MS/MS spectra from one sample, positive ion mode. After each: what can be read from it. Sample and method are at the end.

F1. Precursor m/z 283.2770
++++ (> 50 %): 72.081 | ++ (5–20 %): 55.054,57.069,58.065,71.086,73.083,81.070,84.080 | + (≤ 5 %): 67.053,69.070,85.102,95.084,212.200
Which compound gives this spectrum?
Fragments with one fitting formula: 81.070 C6H9+, 72.081 C4H10N+, 71.086 C5H11+, 58.065 C3H8N+, 57.069 C4H9+, 55.054 C4H7+. tR 1.4 min.

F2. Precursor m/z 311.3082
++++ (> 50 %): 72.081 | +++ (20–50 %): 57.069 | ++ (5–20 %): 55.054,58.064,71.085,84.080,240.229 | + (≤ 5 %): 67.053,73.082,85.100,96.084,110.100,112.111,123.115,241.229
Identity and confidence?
Fragments with one fitting formula: 84.080 C5H10N+, 72.081 C4H10N+, 71.085 C5H11+, 58.064 C3H8N+, 57.069 C4H9+, 55.054 C4H7+. tR 1.7 min.

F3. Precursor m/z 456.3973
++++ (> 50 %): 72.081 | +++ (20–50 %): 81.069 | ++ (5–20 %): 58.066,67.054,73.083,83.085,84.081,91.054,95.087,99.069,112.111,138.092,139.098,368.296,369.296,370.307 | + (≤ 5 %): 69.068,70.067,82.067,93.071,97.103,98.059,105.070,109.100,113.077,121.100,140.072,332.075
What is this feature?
Fragments with one fitting formula: 138.092 C8H12NO+, 112.111 C7H14N+, 95.087 C7H11+, 84.081 C5H10N+, 83.085 C6H11+, 72.081 C4H10N+, 58.066 C3H8N+. Possible markers: 84.081 (lysine or pipecolate immonium). tR 2.6 min.

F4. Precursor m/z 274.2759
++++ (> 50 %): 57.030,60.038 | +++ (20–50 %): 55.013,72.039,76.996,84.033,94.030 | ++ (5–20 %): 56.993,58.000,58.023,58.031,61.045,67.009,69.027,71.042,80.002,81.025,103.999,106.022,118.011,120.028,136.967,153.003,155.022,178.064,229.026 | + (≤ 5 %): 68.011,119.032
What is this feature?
Best ion formula, uncertain: C16H36NO2+. A better scan would help confirm this. Much of the strong signal is not assigned to this ion. tR 2.6 min.

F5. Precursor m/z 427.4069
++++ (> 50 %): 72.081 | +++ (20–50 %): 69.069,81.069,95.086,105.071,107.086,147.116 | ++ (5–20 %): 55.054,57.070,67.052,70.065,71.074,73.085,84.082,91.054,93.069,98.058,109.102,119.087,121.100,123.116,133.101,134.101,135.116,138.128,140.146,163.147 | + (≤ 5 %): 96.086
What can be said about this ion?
Ranked ion formulas (unconfirmed): C29H51N2+ (90% of fragment height). Fragments with one fitting formula: 138.128 C9H16N+, 109.102 C8H13+, 107.086 C8H11+, 105.071 C8H9+, 95.086 C7H11+, 91.054 C7H7+, 84.082 C5H10N+, 72.081 C4H10N+, 70.065 C4H8N+, 69.069 C5H9+, 57.070 C4H9+, 55.054 C4H7+. Possible markers: 70.065 (proline immonium). tR 2.7 min.

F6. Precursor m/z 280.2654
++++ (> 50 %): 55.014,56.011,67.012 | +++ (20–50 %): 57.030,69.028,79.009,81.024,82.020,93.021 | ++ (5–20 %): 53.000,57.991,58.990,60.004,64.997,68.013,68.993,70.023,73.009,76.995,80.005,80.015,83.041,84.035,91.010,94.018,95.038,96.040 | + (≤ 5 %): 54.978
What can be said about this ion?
Best ion formula, uncertain: C18H34NO+. A better scan would help confirm this. Much of the strong signal is not assigned to this ion. tR 2.8 min.

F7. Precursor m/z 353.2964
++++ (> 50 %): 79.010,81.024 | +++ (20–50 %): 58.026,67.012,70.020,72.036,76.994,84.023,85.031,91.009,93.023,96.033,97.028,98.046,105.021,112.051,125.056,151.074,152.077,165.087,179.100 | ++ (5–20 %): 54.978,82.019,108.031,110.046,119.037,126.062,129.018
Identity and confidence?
Not annotated. tR 3.0 min.

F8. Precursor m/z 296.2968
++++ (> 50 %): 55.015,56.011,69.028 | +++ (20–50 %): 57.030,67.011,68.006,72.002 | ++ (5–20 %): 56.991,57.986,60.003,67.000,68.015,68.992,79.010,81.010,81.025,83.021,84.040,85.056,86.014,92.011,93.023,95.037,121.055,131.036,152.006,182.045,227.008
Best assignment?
Best ion formula, uncertain: C19H38NO+. A better scan would help confirm this. Much of the strong signal is not assigned to this ion. tR 3.2 min.

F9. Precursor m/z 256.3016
++++ (> 50 %): 60.081 [C3H10N+] | +++ (20–50 %): 57.071 [C4H9+] | ++ (5–20 %): 58.068,72.077,96.077,105.073,127.053,130.064,154.079,155.073 | + (≤ 5 %): 61.083,78.047,79.052,80.049,91.054,109.967,131.085,141.073,156.971
Identity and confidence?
[M]+ of C17H38N; probably Trimethyltetradecylammonium, CCCCCCCCCCCCCC[N+](C)(C)C or a near isomer. tR 3.2 min.
Structure candidates for C17H38N [M]+, most likely first: Trimethyltetradecylammonium, CCCCCCCCCCCCCC[N+](C)(C)C (89%); none of these (11%)

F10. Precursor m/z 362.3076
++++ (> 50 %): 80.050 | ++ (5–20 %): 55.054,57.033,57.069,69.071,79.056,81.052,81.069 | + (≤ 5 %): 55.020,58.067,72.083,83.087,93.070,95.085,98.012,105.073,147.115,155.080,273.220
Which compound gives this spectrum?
Fragments with one fitting formula: 80.050 C5H6N+, 79.056 C6H7+, 69.071 C5H9+, 57.069 C4H9+, 57.033 C3H5O+, 55.054 C4H7+. tR 3.3 min.

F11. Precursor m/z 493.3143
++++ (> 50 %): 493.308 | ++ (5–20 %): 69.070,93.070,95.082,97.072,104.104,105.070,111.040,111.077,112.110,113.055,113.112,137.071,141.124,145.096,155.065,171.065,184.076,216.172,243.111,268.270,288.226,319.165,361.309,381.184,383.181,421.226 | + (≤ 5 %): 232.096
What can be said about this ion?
Fragments with one fitting formula: 93.070 C7H9+, 69.070 C5H9+. tR 3.3 min.

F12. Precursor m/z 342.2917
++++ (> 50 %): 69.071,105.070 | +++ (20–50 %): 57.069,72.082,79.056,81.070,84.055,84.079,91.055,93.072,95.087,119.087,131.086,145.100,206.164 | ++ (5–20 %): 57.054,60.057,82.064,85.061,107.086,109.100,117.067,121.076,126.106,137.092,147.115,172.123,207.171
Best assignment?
Fragments with one fitting formula: 131.086 C10H11+, 107.086 C8H11+, 105.070 C8H9+, 95.087 C7H11+, 91.055 C7H7+, 84.079 C5H10N+, 84.055 C3H6N3+, 81.070 C6H9+, 72.082 C4H10N+, 69.071 C5H9+, 57.069 C4H9+. Possible markers: 91.055 (benzyl or tropylium), 84.079 (lysine or pipecolate immonium). tR 3.3 min.

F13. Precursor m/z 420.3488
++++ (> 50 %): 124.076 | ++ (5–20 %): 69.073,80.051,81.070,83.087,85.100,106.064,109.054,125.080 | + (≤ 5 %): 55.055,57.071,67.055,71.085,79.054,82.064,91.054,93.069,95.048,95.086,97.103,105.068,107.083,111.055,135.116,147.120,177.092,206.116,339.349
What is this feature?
Ranked ion formulas (unconfirmed): C26H46NO3+ (64% of fragment height). Fragments with one fitting formula: 85.100 C6H13+, 81.070 C6H9+, 80.051 C5H6N+. tR 3.3 min.

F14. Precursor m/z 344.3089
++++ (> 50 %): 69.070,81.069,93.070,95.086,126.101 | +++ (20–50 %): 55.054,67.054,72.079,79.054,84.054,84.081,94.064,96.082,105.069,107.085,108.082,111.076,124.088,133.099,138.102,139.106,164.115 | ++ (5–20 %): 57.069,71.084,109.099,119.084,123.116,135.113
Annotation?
Fragments with one fitting formula: 95.086 C7H11+, 93.070 C7H9+, 84.081 C5H10N+, 84.054 C3H6N3+, 72.079 C4H10N+, 71.084 C5H11+, 69.070 C5H9+, 67.054 C5H7+, 57.069 C4H9+, 55.054 C4H7+. Possible markers: 84.081 (lysine or pipecolate immonium). tR 3.4 min.

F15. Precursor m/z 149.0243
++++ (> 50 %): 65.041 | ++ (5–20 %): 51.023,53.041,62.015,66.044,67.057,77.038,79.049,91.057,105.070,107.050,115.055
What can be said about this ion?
Ion formula C8H5O3+; adduct and structure open. A better scan would help confirm this. Much of the strong signal is not assigned to this ion. tR 3.5 min.

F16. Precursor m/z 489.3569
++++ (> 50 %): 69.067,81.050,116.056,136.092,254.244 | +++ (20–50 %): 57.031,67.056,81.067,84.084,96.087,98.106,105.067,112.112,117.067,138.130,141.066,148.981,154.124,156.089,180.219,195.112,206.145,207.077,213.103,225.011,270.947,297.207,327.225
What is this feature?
Fragments with one fitting formula: 112.112 C7H14N+. tR 3.5 min.

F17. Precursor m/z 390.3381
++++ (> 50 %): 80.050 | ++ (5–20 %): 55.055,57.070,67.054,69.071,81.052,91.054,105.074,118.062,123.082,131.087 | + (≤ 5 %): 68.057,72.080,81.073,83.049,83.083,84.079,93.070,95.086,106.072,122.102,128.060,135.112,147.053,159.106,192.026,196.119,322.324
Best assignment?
Ranked ion formulas (unconfirmed): C25H44NO2+ (54% of fragment height). Fragments with one fitting formula: 80.050 C5H6N+, 69.071 C5H9+, 57.070 C4H9+, 55.055 C4H7+. tR 3.6 min.

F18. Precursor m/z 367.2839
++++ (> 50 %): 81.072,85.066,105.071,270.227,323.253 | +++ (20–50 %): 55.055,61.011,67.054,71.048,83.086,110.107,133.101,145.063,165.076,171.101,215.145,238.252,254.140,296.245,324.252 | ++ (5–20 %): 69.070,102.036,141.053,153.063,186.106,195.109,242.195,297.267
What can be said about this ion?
Best ion formula, uncertain: C22H39O4+. Much of the strong signal is not assigned to this ion. tR 3.7 min.

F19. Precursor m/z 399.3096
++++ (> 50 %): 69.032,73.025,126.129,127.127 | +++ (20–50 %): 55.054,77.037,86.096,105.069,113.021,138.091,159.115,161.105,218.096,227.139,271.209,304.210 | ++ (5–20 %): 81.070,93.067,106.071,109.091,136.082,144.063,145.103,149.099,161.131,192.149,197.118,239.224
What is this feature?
Fragments with one fitting formula: 126.129 C8H16N+, 86.096 C5H12N+, 81.070 C6H9+, 55.054 C4H7+. Possible markers: 86.096 (leucine or isoleucine immonium). tR 3.8 min.

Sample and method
Study organism: Marine sponges, algae and tunicates
Study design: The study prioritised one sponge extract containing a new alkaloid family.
Extract: n-BuOH partition of EtOH extract
Method: UPLC-QTOF MS/MS, Agilent 6545
Material: marine sponge n-BuOH extract
Project: Marine Specimens Lab
